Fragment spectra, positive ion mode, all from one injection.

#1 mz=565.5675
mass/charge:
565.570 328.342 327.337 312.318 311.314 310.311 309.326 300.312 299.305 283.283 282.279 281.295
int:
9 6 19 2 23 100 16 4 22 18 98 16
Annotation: [M+H]+ of C36H72N2O2; probably N-[2-(hexadecanoylamino)ethyl]octadecanamide, CCCCCCCCCCCCCCCCCC(=O)NCCNC(=O)CCCCCCCCCCCCCCC or a near isomer. Observed at 12.9 min.
Assigned peaks: m/z 281.295 C18H37N2+; m/z 282.279 C18H36NO+; m/z 299.305 C18H39N2O+; m/z 309.326 C20H41N2+; m/z 310.311 C20H40NO+; m/z 327.337 C20H43N2O+; m/z 565.570 C36H73N2O2+ (precursor)
Candidates for C36H72N2O2 [M+H]+, with the chance of each: N-[2-(hexadecanoylamino)ethyl]octadecanamide, CCCCCCCCCCCCCCCCCC(=O)NCCNC(=O)CCCCCCCCCCCCCCC: 73%; none of these: 27%

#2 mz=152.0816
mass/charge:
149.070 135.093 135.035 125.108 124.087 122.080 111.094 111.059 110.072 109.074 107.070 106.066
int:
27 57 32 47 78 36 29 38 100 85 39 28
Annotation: The ion is C7H10N3O+. This scan alone may not settle the call. Some main peaks are unassigned, so the spectrum may be mixed. Observed at 13.1 min.

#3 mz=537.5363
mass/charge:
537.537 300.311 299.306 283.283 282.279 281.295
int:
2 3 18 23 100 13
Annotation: Tentatively N-[2-(hexadecanoylamino)ethyl]hexadecanamide, CCCCCCCCCCCCCCCC(=O)NCCNC(=O)CCCCCCCCCCCCCCC or a related isomer (C34H68N2O2, [M+H]+). Likely class: Fatty Acyls. Observed at 11.8 min.
Assigned peaks: m/z 281.295 C18H37N2+; m/z 282.279 C18H36NO+; m/z 299.306 C18H39N2O+; m/z 537.537 C34H69N2O2+ (precursor)
Candidates for C34H68N2O2 [M+H]+, with the chance of each: N-[2-(hexadecanoylamino)ethyl]hexadecanamide, CCCCCCCCCCCCCCCC(=O)NCCNC(=O)CCCCCCCCCCCCCCC: 68%; none of these: 32%

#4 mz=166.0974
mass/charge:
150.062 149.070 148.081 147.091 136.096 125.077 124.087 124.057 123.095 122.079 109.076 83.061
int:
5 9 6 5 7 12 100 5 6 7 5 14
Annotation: Ion C8H12N3O+, likely [M+H]+ of C8H11N3O; structure open. This scan alone may not settle the call. Observed at 13.1 min.
Assigned peaks: m/z 83.061 C4H7N2+; m/z 109.076 C6H9N2+; m/z 124.087 C6H10N3+; m/z 149.070 C8H9N2O+

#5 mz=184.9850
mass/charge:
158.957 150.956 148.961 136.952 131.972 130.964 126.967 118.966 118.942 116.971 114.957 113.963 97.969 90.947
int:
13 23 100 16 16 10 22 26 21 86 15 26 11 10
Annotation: Likely inorganic or metal-containing ion. Observed at 13.2 min.

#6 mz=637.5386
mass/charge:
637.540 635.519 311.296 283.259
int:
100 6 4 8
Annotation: Tentative composition C37H74NaO6+. This ion alone may not settle the call. Observed at 12.2 min.

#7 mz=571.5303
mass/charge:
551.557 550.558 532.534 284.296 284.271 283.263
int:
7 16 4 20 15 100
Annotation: Tentatively 2-[2-(2-tridecoxyethoxy)ethoxy]ethyl hexadecanoate, CCCCCCCCCCCCCCCC(=O)OCCOCCOCCOCCCCCCCCCCCCC or a related isomer (C35H70O5, [M+H]+). Observed at 12.4 min.
Assigned peaks: m/z 283.263 C18H35O2+
Candidates for C35H70O5 [M+H]+, with the chance of each: 2-[2-(2-tridecoxyethoxy)ethoxy]ethyl hexadecanoate, CCCCCCCCCCCCCCCC(=O)OCCOCCOCCOCCCCCCCCCCCCC: 70%; none of these: 30%

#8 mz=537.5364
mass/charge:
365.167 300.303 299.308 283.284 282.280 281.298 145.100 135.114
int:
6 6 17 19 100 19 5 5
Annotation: Tentatively N-[2-(hexadecanoylamino)ethyl]hexadecanamide, CCCCCCCCCCCCCCCC(=O)NCCNC(=O)CCCCCCCCCCCCCCC or a related isomer (C34H68N2O2, [M+H]+). Likely class: Fatty Acyls. Observed at 12.3 min.
Assigned peaks: m/z 135.114 C5H15N2O2+; m/z 145.100 C11H13+; m/z 282.280 C18H36NO+; m/z 299.308 C18H39N2O+
Candidates for C34H68N2O2 [M+H]+, with the chance of each: N-[2-(hexadecanoylamino)ethyl]hexadecanamide, CCCCCCCCCCCCCCCC(=O)NCCNC(=O)CCCCCCCCCCCCCCC: 68%; none of these: 32%

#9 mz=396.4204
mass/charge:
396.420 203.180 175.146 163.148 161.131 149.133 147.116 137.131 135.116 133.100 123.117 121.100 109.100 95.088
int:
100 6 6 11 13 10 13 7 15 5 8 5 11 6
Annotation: Tentative formulas, best first: C26H54NO+, score 0.79. The first would be C26H53NO as [M+H]+. If C26H54NO+: peaks explained: 163.148 C12H19+, 149.133 C11H17+, 137.131 C10H17+, 135.116 C10H15+, 123.117 C9H15+, 121.100 C9H13+, 109.100 C8H13+. Observed at 11.5 min.

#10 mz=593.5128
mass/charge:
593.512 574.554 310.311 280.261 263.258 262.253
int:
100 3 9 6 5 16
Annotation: The ion is C35H70NaO5+. This ion alone may not settle the call. Observed at 12.3 min.

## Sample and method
Species: Homo sapiens
Instrument: maXis
Study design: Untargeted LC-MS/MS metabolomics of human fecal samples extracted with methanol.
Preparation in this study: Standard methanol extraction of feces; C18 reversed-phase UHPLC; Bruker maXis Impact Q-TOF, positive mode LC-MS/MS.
Extract: methanol
Method: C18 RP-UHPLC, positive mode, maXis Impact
Material: feces
Study: DDW fecal samples
Keywords: human, fecal
MassIVE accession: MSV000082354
